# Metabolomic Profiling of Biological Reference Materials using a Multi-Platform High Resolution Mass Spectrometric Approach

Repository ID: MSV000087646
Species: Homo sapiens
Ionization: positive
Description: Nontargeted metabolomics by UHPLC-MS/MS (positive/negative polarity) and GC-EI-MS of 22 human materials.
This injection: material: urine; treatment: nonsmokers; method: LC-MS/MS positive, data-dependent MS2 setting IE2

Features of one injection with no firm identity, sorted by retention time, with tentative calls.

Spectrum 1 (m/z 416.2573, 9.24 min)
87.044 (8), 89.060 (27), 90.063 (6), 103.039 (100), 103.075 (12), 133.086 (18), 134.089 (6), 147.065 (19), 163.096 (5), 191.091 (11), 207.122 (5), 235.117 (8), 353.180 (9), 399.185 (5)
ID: Fragments with one fitting formula: 163.096 C7H15O4+, 147.065 C6H11O4+, 133.086 C6H13O3+, 103.075 C5H11O2+, 103.039 C4H7O3+, 89.060 C4H9O2+, 87.044 C4H7O2+. Commonly read as 133.086 (polyethylene glycol unit), 89.060 (polyethylene glycol unit), though other structures fit.

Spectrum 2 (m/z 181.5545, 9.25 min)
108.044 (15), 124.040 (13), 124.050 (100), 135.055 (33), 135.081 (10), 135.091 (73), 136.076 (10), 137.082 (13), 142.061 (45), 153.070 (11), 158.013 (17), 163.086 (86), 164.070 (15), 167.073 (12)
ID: Unknown.

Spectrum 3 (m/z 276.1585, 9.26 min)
56.050 (2, C3H6N+), 58.065 (14, C3H8N+), 60.081 (4, C3H10N+), 72.081 (9, C4H10N+), 74.060 (3, C3H8NO+), 85.028 (11, C4H5O2+), 86.096 (8, C5H12N+), 91.054 (16, C7H7+), 98.096 (10, C6H12N+), 116.107 (11, C6H14NO+), 173.059 (12, C11H9O2+), 199.075 (12, C13H11O2+), 258.150 (2), 276.158 (100, precursor)
ID: [M+H]+ of C16H21NO3; a weak lead is 4-Hydroxypropranolol, CC(C)NCC(O)COc1ccc(O)c2ccccc12 or something close to it. (p = 0.52).
Structure candidates for C16H21NO3 [M+H]+, most likely first: 4-Hydroxypropranolol, CC(C)NCC(O)COc1ccc(O)c2ccccc12 0.40 | something else 0.60

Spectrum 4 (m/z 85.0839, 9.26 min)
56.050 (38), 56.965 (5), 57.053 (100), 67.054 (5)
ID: Composition C5H10N+; not identified further. What was isolated is the M+1 isotope of that ion.

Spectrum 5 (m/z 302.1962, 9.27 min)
99.080 (33, C6H11O+), 107.049 (10, C7H7O+), 114.055 (11, C5H8NO2+), 116.070 (13, C5H10NO2+), 130.065 (52, C9H8N+), 132.080 (12, C9H10N+), 141.091 (13, C8H13O2+), 144.080 (10, C10H10N+), 159.091 (60), 170.060 (14), 188.070 (11), 256.108 (12), 285.123 (57), 302.196 (100, precursor)
ID: C15H28NO5+; most likely C15H27NO5 as [M+H]+. No structure assigned. This scan alone may not settle the call. (p = 0.81)

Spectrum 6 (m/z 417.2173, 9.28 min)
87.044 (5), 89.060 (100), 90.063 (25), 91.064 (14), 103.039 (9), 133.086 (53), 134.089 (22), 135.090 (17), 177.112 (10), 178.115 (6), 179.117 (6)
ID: Fragments with one fitting formula: 133.086 C6H13O3+, 103.039 C4H7O3+, 89.060 C4H9O2+, 87.044 C4H7O2+. Commonly read as 133.086 (polyethylene glycol unit), 89.060 (polyethylene glycol unit), though other structures fit.

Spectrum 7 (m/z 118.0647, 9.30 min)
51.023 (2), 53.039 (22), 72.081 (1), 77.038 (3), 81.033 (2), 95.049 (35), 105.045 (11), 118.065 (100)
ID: Composition C8H8N+; not identified further.

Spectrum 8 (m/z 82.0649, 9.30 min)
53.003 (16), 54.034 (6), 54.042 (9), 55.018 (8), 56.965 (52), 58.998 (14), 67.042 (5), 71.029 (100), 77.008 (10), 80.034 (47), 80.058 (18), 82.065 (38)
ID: Composition C5H8N+; not identified further. This ion alone may not settle the call. Some main peaks are unassigned, so the spectrum may be mixed.

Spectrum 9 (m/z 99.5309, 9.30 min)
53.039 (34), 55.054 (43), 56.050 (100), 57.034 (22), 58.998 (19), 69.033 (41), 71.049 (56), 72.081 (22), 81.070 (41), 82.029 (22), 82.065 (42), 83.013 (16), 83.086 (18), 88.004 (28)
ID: No confident match or formula.

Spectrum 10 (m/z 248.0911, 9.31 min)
84.044 (27, C4H6NO+), 91.054 (16, C7H7+), 102.055 (20, C4H8NO2+), 130.050 (100, C5H8NO3+), 136.076 (4, C8H10NO+), 137.079 (7)
ID: [M+H-H2O]+ of C13H15NO5; a weak lead is N-Phenylacetylglutamic acid, O=C(O)CCC(NC(=O)Cc1ccccc1)C(=O)O or something close to it. Likely class: Carboxylic acids and derivatives. (p = 0.62).
Structure candidates for C13H15NO5 [M+H-H2O]+, most likely first: N-Phenylacetylglutamic acid, O=C(O)CCC(NC(=O)Cc1ccccc1)C(=O)O 0.44 | something else 0.56

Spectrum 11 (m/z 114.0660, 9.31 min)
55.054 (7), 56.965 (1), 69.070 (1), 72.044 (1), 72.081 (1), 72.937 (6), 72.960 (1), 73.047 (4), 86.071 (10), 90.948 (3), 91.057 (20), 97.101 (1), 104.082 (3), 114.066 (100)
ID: Best ion formula, uncertain: C4H8N3O+. May be an in-source fragment.

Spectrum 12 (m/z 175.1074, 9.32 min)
86.096 (100, C5H12N+), 105.033 (10), 105.070 (5), 117.070 (4), 119.085 (9), 129.102 (11, C6H13N2O+), 132.102 (35, C6H14NO2+), 133.101 (8), 147.080 (6), 175.111 (28)
ID: C7H15N2O3+; most likely C7H14N2O3 as [M+H]+. No structure assigned. This scan alone may not settle the call. (p = 0.93).
Structure candidates for C7H14N2O3 [M+H]+, most likely first: 2-(carbamoylamino)-3-methylpentanoic acid, CCC(C)C(NC(N)=O)C(=O)O 0.36 | CC(C)CC(NC(N)=O)C(=O)O 0.03 | something else 0.61

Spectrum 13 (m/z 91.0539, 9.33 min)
50.015 (68, C4H2+•), 53.003 (5), 65.039 (14, C5H5+), 91.054 (100, precursor)
ID: Best ion formula, uncertain: C7H7+. This scan alone may not settle the call. (p = 0.72)

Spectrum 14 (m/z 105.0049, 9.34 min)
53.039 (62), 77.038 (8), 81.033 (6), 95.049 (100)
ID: Unknown.

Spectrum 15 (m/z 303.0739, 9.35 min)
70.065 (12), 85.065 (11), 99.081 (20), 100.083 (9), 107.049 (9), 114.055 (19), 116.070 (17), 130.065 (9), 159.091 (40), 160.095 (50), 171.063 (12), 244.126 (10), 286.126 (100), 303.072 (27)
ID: Composition C13H16KN2O4+; not identified further. This ion alone may not settle the call.

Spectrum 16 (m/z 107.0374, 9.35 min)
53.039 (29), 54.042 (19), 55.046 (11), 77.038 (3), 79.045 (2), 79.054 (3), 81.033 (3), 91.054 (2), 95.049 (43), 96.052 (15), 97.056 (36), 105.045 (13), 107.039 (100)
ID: Fragments with one fitting formula: 77.038 C6H5+, 53.039 C4H5+.

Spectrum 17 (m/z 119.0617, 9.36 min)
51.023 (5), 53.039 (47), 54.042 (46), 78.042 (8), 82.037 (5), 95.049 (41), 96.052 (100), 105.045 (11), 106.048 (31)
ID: Fragments with one fitting formula: 105.045 C6H5N2+.

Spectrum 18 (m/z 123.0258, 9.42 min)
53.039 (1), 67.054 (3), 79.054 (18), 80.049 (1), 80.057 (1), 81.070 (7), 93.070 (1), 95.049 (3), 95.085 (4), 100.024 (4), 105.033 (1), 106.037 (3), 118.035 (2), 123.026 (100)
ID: Not annotated.

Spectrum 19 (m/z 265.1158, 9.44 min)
84.044 (6, C4H6NO+), 91.054 (5, C7H7+), 98.060 (7, C5H8NO+), 123.053 (4, C4H8N2NaO+), 129.066 (8, C5H9N2O2+), 130.050 (55, C5H8NO3+), 136.076 (9, C8H10NO+), 147.076 (7, C5H11N2O3+), 151.048 (4, C5H8N2NaO2+), 152.032 (6, C5H7NNaO3+), 169.058 (7, C5H10N2NaO3+), 180.138 (7), 248.089 (16, C11H15NNaO4+), 265.116 (100, precursor)
ID: C11H18N2NaO4+; most likely C11H18N2O4 as [M+Na]+. No structure assigned. (p = 0.72)

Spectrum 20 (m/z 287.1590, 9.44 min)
81.070 (27, C6H9+), 95.085 (26, C7H11+), 99.080 (100, C6H11O+), 116.071 (19, C5H10NO2+), 123.053 (34), 123.080 (18, C8H11O+), 129.066 (38, C5H9N2O2+), 130.050 (50, C5H8NO3+), 141.091 (59, C8H13O2+), 147.076 (66, C5H11N2O3+), 158.117 (66, C8H16NO2+), 242.138 (20, C12H20NO4+), 270.073 (71), 287.160 (38, precursor)
ID: C13H23N2O5+; most likely C13H22N2O5 as [M+H]+. No structure assigned. Likely class: Carboxylic acids and derivatives. (p = 0.89)

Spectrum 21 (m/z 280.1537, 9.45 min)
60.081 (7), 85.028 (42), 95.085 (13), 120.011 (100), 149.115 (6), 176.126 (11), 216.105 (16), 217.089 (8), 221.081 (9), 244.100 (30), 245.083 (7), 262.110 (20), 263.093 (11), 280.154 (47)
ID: Best ion formula, uncertain: C15H22NO4+. Some main peaks are unassigned, so the spectrum may be mixed.

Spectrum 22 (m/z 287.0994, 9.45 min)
95.085 (5, C7H11+), 99.080 (20, C6H11O+), 116.070 (10, C5H10NO2+), 123.053 (8, C4H8N2NaO+), 129.066 (9, C5H9N2O2+), 130.050 (9, C5H8NO3+), 141.091 (12, C8H13O2+), 144.102 (5, C7H14NO2+), 147.076 (13, C5H11N2O3+), 158.117 (11), 169.058 (5, C5H10N2NaO3+), 223.093 (12), 270.073 (17, C13H13NNaO4+), 287.099 (100, precursor)
ID: [M+Na]+ of C13H16N2O4; best candidate, uncertain: Phenylacetylglutamine, NC(=O)CCC(NC(=O)Cc1ccccc1)C(=O)O. Likely class: Carboxylic acids and derivatives. (p = 0.62).
Structure candidates for C13H16N2O4 [M+Na]+, most likely first: Phenylacetylglutamine, NC(=O)CCC(NC(=O)Cc1ccccc1)C(=O)O 0.62 | something else 0.38

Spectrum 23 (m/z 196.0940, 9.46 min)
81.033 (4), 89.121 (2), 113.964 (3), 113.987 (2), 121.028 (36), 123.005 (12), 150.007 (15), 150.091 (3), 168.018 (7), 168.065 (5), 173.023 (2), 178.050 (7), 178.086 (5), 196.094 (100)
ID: Composition C8H15NNaO3+; not identified further. This ion alone may not settle the call.

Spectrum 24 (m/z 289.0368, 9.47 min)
117.070 (9, C9H9+), 123.044 (5, C7H7O2+), 131.049 (100, C9H7O+), 149.059 (37, C9H9O2+), 163.075 (13, C10H11O2+), 169.125 (5), 203.001 (7, C7H7O5S+), 214.126 (10), 229.016 (48, C9H9O5S+), 243.032 (5, C10H11O5S+), 289.039 (5, precursor)
ID: C11H13O7S+; most likely C11H12O7S as [M+H]+. No structure assigned. (p = 0.75).
Structure candidates, most likely first: O=C1CCC(Cc2ccc(O)c(OS(=O)(=O)O)c2)O1 as [M+H]+ 0.05 | O=C1CCC(Cc2ccc(OS(=O)(=O)O)c(O)c2)O1 as [M+H]+ 0.03 | 4-hydroxy-5-(4-hydroxy-3-sulfooxyphenyl)pentanoic acid, O=C(O)CCC(O)Cc1ccc(O)c(OS(=O)(=O)O)c1 as [M+H-H2O]+ 0.03 | something else 0.89

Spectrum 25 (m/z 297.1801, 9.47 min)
60.081 (11, C3H10N+), 85.028 (26, C4H5O2+), 121.028 (100, C7H5O2+), 136.076 (66, C8H10NO+), 139.039 (12, C7H7O3+), 141.018 (16, C6H5O4+), 150.092 (8, C9H12NO+), 163.086 (11, C9H11N2O+), 175.086 (24), 238.079 (10), 238.107 (15, C12H16NO4+), 255.134 (16, C12H19N2O4+), 279.133 (13), 297.180 (86, precursor)
ID: Best ion formula, uncertain: C15H25N2O4+. This ion alone may not settle the call. (p = 0.59)

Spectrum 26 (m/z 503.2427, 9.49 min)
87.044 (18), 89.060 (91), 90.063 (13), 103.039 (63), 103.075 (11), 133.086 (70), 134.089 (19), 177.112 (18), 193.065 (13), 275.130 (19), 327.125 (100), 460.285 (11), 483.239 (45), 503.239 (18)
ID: Fragments with one fitting formula: 133.086 C6H13O3+, 103.075 C5H11O2+, 103.039 C4H7O3+, 89.060 C4H9O2+, 87.044 C4H7O2+. Commonly read as 133.086 (polyethylene glycol unit), 89.060 (polyethylene glycol unit), though other structures fit.

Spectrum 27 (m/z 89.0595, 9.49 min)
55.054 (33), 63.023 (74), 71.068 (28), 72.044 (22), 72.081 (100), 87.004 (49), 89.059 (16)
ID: Best ion formula, uncertain: C4H9O2+. May be an in-source fragment.

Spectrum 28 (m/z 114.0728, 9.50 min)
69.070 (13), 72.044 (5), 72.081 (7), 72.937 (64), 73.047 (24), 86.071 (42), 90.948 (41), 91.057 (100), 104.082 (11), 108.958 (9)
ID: Unknown.

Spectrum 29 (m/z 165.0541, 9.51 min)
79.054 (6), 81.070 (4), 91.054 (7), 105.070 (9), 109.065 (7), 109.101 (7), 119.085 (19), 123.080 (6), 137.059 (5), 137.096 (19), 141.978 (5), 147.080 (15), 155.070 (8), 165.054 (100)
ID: Best ion formula, uncertain: C9H9O3+.
